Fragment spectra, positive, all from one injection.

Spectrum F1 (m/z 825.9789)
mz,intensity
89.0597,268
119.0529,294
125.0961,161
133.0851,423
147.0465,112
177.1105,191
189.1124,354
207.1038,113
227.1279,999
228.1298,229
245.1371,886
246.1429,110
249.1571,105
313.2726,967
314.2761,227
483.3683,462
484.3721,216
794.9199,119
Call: Low-mass fragments fit 89.0597 C4H9O2+. Often a marker: 89.0597 (polyethylene glycol unit); isomers are possible. No confident formula. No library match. Observed at 378 s.

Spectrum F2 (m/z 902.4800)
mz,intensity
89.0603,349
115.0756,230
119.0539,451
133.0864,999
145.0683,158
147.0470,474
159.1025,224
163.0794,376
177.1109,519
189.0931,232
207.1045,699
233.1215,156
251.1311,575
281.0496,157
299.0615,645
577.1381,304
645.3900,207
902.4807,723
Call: Low-mass fragments fit 159.1025 C8H15O3+, 89.0603 C4H9O2+. Often a marker: 89.0603 (polyethylene glycol unit); isomers are possible. No confident formula. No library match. Observed at 360 s.

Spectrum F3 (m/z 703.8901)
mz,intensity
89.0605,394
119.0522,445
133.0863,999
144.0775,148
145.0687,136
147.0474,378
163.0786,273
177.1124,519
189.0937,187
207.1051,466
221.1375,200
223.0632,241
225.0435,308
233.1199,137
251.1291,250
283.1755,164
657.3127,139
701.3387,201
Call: Low-mass fragments fit 89.0605 C4H9O2+. Often a marker: 89.0605 (polyethylene glycol unit); isomers are possible. No confident formula. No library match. Observed at 381 s.

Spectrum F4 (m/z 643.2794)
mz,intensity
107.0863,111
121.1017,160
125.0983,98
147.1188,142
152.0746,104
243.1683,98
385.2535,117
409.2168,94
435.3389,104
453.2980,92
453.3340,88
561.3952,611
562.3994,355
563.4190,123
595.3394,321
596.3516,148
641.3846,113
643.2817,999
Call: Low-mass fragments fit 121.1017 C9H13+, 107.0863 C8H11+. No confident formula. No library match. Observed at 362 s.

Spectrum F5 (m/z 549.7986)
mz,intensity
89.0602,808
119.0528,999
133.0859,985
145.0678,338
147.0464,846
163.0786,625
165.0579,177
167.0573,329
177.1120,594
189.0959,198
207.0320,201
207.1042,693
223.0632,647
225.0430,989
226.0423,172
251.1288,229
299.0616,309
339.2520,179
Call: Low-mass fragments fit 89.0602 C4H9O2+. Often a marker: 89.0602 (polyethylene glycol unit); isomers are possible. No confident formula. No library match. Observed at 386 s.

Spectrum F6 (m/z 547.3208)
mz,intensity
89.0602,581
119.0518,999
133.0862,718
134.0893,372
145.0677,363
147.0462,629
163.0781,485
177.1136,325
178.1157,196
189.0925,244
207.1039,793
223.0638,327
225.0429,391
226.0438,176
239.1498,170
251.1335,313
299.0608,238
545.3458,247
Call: Low-mass fragments fit 89.0602 C4H9O2+. Often a marker: 89.0602 (polyethylene glycol unit); isomers are possible. No confident formula. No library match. Observed at 386 s.

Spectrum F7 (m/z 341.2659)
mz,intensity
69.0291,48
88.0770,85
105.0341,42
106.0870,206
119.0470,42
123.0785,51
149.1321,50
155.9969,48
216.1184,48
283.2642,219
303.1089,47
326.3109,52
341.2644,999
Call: Low-mass fragments fit 106.0870 C4H12NO2+. No confident formula. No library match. Observed at 396 s.

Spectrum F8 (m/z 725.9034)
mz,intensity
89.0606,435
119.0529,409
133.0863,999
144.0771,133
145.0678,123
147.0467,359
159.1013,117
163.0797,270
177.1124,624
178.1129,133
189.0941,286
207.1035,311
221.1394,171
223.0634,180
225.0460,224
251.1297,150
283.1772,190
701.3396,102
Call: Low-mass fragments fit 89.0606 C4H9O2+. Often a marker: 89.0606 (polyethylene glycol unit); isomers are possible. No confident formula. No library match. Observed at 382 s.

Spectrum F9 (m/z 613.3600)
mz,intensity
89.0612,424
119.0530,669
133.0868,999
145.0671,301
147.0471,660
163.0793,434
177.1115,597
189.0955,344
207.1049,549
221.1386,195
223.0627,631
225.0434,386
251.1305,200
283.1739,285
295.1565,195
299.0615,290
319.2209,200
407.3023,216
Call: No confident formula. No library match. Observed at 385 s.

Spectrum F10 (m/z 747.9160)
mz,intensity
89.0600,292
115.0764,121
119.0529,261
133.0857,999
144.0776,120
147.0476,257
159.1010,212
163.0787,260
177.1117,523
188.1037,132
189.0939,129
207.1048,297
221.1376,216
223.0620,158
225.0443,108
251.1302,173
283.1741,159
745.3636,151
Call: Low-mass fragments fit 115.0764 C6H11O2+, 89.0600 C4H9O2+. Often a marker: 89.0600 (polyethylene glycol unit); isomers are possible. No confident formula. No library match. Observed at 380 s.

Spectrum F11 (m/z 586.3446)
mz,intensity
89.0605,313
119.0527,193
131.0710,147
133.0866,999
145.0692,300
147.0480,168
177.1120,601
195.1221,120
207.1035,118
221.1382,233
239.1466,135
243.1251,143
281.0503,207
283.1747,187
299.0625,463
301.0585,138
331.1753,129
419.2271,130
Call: Low-mass fragments fit 131.0710 C6H11O3+, 89.0605 C4H9O2+. Often a marker: 89.0605 (polyethylene glycol unit); isomers are possible. No confident formula. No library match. Observed at 411 s.

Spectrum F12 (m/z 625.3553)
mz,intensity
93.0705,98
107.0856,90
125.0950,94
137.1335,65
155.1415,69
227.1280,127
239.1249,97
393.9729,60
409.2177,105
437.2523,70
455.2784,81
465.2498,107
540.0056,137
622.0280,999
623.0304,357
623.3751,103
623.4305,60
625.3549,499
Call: Best ion formula, uncertain: C40H49O6+. This spectrum alone may not be enough to confirm it. Much of the strong signal is not assigned to this ion. Observed at 356 s.

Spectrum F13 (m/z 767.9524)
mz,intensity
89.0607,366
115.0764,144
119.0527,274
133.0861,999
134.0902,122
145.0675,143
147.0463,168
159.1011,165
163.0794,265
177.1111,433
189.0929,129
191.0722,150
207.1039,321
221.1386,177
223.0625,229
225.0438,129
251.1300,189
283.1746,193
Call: Low-mass fragments fit 115.0764 C6H11O2+, 89.0607 C4H9O2+. Often a marker: 89.0607 (polyethylene glycol unit); isomers are possible. No confident formula. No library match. Observed at 380 s.

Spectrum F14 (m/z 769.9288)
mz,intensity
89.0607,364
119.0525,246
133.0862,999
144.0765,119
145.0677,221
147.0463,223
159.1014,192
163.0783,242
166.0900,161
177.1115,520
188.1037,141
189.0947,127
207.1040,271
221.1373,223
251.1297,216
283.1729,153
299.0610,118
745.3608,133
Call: Low-mass fragments fit 144.0765 C5H10N3O2+, 89.0607 C4H9O2+. Often a marker: 89.0607 (polyethylene glycol unit); isomers are possible. No confident formula. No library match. Observed at 380 s.

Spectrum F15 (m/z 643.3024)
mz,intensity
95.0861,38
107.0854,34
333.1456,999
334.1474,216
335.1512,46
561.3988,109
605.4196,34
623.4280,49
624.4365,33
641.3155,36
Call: Best ion formula, uncertain: C40H44NaO6+. A better scan would help confirm this. (p = 0.79). Observed at 357 s.
Annotated peaks: 333.1456 = C20H22NaO3+

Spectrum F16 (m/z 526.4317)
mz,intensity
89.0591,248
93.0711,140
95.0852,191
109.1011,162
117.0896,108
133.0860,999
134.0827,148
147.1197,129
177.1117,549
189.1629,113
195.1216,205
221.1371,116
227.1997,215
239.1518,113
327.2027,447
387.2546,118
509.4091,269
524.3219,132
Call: Best ion formula, uncertain: C27H60NO8+. (p = 0.52). Observed at 408 s.
Annotated peaks: 327.2027 = C14H31O8+ | 239.1518 = C13H21NO3+• | 227.1997 = C14H27O2+ | 195.1216 = C8H19O5+ | 189.1629 = C14H21+ | 109.1011 = C8H13+ | 95.0852 = C7H11+

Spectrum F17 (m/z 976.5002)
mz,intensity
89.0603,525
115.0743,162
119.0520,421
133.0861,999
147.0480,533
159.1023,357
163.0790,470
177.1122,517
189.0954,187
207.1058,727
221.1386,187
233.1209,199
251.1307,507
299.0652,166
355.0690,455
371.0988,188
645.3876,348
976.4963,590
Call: Low-mass fragments fit 159.1023 C8H15O3+, 89.0603 C4H9O2+. Often a marker: 89.0603 (polyethylene glycol unit); isomers are possible. No confident formula. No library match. Observed at 398 s.

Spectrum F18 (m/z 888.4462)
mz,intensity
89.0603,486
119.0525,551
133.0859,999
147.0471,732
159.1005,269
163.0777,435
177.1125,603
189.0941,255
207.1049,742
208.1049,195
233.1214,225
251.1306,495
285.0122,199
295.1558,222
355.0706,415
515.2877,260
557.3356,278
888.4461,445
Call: Low-mass fragments fit 89.0603 C4H9O2+. Often a marker: 89.0603 (polyethylene glycol unit); isomers are possible. No confident formula. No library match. Observed at 400 s.

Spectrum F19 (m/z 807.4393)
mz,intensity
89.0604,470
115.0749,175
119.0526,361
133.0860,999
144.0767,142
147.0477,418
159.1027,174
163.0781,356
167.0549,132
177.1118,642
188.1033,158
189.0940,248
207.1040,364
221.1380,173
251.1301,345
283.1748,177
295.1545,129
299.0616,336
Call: Low-mass fragments fit 159.1027 C8H15O3+, 89.0604 C4H9O2+. Often a marker: 89.0604 (polyethylene glycol unit); isomers are possible. No confident formula. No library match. Observed at 414 s.

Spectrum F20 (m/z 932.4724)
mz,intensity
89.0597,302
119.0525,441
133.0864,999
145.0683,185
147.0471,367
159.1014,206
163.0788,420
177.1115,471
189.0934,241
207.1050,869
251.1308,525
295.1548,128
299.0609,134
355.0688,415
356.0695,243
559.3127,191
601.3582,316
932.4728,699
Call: Low-mass fragments fit 89.0597 C4H9O2+. Often a marker: 89.0597 (polyethylene glycol unit); isomers are possible. No confident formula. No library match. Observed at 397 s.

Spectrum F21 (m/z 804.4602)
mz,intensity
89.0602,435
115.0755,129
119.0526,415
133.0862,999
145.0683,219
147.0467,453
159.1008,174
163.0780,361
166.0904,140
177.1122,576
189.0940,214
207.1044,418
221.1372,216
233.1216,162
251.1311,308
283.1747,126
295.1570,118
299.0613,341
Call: Low-mass fragments fit 89.0602 C4H9O2+. Often a marker: 89.0602 (polyethylene glycol unit); isomers are possible. No confident formula. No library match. Observed at 414 s.

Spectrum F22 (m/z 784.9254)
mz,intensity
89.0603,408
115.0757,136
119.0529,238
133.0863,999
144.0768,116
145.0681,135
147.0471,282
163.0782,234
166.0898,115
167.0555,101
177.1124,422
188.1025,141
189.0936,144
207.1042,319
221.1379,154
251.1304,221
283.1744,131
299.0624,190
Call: Low-mass fragments fit 115.0757 C6H11O2+, 89.0603 C4H9O2+. Often a marker: 89.0603 (polyethylene glycol unit); isomers are possible. No confident formula. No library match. Observed at 414 s.

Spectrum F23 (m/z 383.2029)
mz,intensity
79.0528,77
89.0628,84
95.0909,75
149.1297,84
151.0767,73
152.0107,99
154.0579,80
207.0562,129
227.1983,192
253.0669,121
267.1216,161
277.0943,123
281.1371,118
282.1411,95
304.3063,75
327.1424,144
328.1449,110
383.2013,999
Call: Best ion formula, uncertain: C18H32NaO7+. Observed at 372 s.

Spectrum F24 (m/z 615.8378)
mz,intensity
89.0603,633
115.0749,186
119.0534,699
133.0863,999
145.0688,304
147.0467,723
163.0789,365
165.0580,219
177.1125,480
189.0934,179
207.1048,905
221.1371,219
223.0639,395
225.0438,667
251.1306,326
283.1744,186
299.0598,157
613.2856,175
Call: Low-mass fragments fit 89.0603 C4H9O2+. Often a marker: 89.0603 (polyethylene glycol unit); isomers are possible. No confident formula. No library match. Observed at 385 s.

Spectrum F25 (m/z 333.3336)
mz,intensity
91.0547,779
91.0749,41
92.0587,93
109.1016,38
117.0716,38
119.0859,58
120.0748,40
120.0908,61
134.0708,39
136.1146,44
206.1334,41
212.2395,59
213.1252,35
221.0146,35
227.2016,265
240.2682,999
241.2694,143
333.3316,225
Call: Low-mass fragments fit 119.0859 C9H11+, 91.0547 C7H7+. Often a marker: 91.0547 (benzyl or tropylium); isomers are possible. No confident formula. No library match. Observed at 376 s.

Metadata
Source: Homo sapiens
MS platform: maXis
Study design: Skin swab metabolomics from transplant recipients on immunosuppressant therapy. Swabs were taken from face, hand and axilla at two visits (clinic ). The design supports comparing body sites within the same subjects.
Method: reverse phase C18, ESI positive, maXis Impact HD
Time: clinic visit
Side: Right
Material: hand skin swab
Treatment: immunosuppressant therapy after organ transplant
Clinical group: transplant recipients, chronic illness
Extract: methanol 100%
Project: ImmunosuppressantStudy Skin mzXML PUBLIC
